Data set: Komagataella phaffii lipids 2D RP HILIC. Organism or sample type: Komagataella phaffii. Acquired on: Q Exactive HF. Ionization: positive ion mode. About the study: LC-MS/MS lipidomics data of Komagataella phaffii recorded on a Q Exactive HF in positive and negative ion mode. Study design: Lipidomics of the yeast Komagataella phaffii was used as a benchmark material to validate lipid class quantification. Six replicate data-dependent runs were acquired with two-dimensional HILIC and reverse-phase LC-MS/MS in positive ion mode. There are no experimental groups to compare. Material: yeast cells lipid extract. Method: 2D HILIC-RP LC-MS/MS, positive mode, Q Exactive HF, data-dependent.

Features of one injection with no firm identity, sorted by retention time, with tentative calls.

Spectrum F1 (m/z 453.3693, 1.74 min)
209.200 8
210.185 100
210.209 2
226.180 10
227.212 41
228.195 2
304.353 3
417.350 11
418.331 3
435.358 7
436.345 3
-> Tentative composition C26H49N2O4+. Confidence 0.85.

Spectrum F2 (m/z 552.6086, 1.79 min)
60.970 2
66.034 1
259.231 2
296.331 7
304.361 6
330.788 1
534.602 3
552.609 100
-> Tentative composition C37H78NO+.

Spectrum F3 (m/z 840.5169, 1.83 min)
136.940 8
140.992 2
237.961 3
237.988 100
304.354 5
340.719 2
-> Probably PS 37:2, C43H80NO10P, as [M+K]+. This ion alone may not settle the call. Confidence 0.80.

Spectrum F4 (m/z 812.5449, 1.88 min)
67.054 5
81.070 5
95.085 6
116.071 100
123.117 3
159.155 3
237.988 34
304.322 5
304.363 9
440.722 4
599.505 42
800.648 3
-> By mass alone: 116.071 C5H10NO2+, 95.085 C7H11+.

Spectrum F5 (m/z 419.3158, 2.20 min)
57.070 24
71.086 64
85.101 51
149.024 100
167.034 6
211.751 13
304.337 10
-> Assigned ions: 167.034 C8H7O4+, 149.024 C8H5O3+, 85.101 C6H13+, 71.086 C5H11+, 57.070 C4H9+. Likely formula C26H42O4 ([M+H]+, ion C26H43O4+). Class: Benzene and substituted derivatives. Confidence 0.98.
Candidates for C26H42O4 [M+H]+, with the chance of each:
Diisononyl phthalate, CC(C)CCCCCCOC(=O)c1ccccc1C(=O)OCCCCCCC(C)C, p=30%
Bis(3,5,5-trimethylhexyl) phthalate, CC(CCOC(=O)c1ccccc1C(=O)OCCC(C)CC(C)(C)C)CC(C)(C)C, p=5%
bis(2,4-dimethylheptyl) benzene-1,2-dicarboxylate, CCCC(C)CC(C)COC(=O)c1ccccc1C(=O)OCC(C)CC(C)CCC, p=3%
not listed, p=62%

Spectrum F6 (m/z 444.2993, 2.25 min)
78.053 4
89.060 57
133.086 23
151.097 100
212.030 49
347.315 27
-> Assigned ions: 151.097 C6H15O4+, 89.060 C4H9O2+. Tentatively 2-[2-(2-tetradecoxyethoxy)ethoxy]ethyl hydrogen sulfate, CCCCCCCCCCCCCCOCCOCCOCCOS(=O)(=O)O or a related isomer (C20H42O7S, [M+NH4]+). Class: Organic sulfuric acids and derivatives. Confidence 0.69.
Candidates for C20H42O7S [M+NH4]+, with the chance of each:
2-[2-(2-tetradecoxyethoxy)ethoxy]ethyl hydrogen sulfate, CCCCCCCCCCCCCCOCCOCCOCCOS(=O)(=O)O, p=69%
not listed, p=31%

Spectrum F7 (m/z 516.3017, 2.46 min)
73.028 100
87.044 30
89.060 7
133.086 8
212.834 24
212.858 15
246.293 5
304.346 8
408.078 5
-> Candidate ion formulas, none certain: C22H46NO12+ 0.23. By mass alone: 133.086 C6H13O3+, 89.060 C4H9O2+, 87.044 C4H7O2+, 73.028 C3H5O2+.

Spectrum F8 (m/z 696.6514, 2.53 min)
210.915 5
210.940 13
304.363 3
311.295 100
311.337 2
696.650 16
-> Tentative composition C43H86NO5+. Confidence 0.81.

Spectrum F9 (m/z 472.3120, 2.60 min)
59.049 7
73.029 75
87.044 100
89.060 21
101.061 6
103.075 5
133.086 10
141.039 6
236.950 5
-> Tentative composition C21H46NO10+. This spectrum alone may not be enough to confirm it. Confidence 0.54.
Candidates, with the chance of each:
CCCCOCCOCCOCCOCCOCCOCCOCCOCC(=O)OC as [M+NH4]+, p=11%
COCCOCCOCCOCCOCCOCCOCCOCC(=O)OC(C)(C)C as [M+NH4]+, p=6%
COCCOCCOCCOCCOCCOCCOCCOCCOCCOCCN as [M+H]+, p=3%
not listed, p=80%

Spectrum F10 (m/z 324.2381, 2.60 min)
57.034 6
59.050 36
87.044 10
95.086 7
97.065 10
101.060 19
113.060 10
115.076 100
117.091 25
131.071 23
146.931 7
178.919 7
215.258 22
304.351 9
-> Fragments: 117.091 C6H13O2+, 115.076 C6H11O2+, 59.050 C3H7O+. Tentative composition C15H34NO6+. Confidence 0.75.

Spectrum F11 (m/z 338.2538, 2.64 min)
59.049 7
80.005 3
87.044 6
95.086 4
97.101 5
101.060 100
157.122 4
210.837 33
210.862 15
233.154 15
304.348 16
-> By mass alone: 101.060 C5H9O2+, 87.044 C4H7O2+, 59.049 C3H7O+.

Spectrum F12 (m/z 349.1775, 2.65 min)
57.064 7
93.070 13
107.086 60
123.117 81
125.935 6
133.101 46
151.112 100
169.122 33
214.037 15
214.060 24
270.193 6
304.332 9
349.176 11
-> Candidate ion formulas, none certain: C16H30O6P+ 0.50; C21H26NaO3+ 0.18. If right, neutral C16H29O6P, [M+H]+. By mass alone: 169.122 C10H17O2+, 151.112 C10H15O+, 133.101 C10H13+, 123.117 C9H15+, 107.086 C8H11+, 93.070 C7H9+.

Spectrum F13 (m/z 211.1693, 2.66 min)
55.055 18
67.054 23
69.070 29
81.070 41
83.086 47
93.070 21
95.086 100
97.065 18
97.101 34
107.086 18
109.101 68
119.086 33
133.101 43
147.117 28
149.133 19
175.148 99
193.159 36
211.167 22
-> Probably FA 13:1;O, C13H24O3, as [M+H-H2O]+. Confidence 0.74.

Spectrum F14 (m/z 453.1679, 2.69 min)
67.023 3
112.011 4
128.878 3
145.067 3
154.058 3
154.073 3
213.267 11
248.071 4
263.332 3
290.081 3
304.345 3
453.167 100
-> Tentative composition C24H30KO6+. This ion alone may not settle the call.

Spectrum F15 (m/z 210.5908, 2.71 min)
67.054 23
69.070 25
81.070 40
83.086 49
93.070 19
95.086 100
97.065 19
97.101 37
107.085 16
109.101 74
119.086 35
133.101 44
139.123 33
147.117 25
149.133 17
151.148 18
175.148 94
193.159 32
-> No annotation.

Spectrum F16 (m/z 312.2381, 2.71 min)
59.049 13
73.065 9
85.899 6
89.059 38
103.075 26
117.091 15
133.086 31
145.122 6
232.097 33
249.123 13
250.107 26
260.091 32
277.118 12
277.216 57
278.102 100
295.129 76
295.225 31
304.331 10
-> Tentative composition C14H34NO6+. This ion alone may not settle the call. Much of the strong signal is not assigned to this ion.

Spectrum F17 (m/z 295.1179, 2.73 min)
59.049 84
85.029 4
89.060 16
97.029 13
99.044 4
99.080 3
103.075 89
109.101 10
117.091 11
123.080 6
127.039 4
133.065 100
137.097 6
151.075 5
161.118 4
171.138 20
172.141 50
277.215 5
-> Tentative composition C15H19O6+. Confidence 0.83.

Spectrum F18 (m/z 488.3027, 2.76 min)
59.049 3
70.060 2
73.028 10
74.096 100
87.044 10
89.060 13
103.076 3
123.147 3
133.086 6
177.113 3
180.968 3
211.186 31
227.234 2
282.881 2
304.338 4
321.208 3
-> By mass alone: 133.086 C6H13O3+, 89.060 C4H9O2+, 87.044 C4H7O2+, 74.096 C4H12N+, 73.028 C3H5O2+.

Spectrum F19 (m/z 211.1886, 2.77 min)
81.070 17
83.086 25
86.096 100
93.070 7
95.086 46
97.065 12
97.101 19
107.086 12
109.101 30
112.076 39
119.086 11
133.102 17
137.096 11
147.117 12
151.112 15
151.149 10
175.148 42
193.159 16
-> By mass alone: 86.096 C5H12N+.

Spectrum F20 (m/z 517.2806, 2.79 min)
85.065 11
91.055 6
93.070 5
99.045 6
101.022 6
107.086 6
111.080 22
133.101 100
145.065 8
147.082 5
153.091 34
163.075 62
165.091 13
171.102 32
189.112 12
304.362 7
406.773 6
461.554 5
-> Candidate ion formulas, none certain: C29H41O8+ 0.84. By mass alone: 171.102 C9H15O3+, 133.101 C10H13+, 111.080 C7H11O+, 107.086 C8H11+, 99.045 C5H7O2+, 93.070 C7H9+, 91.055 C7H7+, 85.065 C5H9O+.

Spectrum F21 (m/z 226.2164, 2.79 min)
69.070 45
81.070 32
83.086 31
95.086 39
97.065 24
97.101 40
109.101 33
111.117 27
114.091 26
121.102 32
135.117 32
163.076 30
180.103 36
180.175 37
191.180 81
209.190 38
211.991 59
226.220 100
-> Precursor loses NH3 to 209.190, H2O + NH3 to 191.180, C2H6O to 180.175. By mass alone: 114.091 C6H12NO+, 111.117 C8H15+, 109.101 C8H13+, 97.101 C7H13+, 95.086 C7H11+, 83.086 C6H11+, 81.070 C6H9+, 69.070 C5H9+.

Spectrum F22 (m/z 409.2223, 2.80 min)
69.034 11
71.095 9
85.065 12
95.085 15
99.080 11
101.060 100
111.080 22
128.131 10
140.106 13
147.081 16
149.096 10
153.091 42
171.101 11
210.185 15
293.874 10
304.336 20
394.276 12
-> By mass alone: 111.080 C7H11O+, 101.060 C5H9O2+, 95.085 C7H11+, 85.065 C5H9O+, 69.034 C4H5O+.

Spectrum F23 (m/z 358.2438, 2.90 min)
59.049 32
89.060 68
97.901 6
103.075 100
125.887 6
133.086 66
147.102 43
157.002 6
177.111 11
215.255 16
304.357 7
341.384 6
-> [M+NH4]+ of C15H32O8, probably COCCOCCOCCOCCOCCOCCOCCO. Class: Organooxygen compounds. Confidence 0.77.
Candidates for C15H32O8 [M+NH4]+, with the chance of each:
COCCOCCOCCOCCOCCOCCOCCO, p=77%
not listed, p=23%

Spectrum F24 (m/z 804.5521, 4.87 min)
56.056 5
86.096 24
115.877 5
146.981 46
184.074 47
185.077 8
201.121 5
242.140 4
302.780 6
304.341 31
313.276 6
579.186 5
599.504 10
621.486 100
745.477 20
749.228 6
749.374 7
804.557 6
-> Tentative composition C44H80NNaO8P+. Class: Glycerophospholipids. Confidence 0.62.

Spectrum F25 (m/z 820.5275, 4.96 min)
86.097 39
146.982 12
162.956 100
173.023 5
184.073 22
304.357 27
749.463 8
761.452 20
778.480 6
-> Precursor loses C3H9N to 761.452. By mass alone: 86.097 C5H12N+.
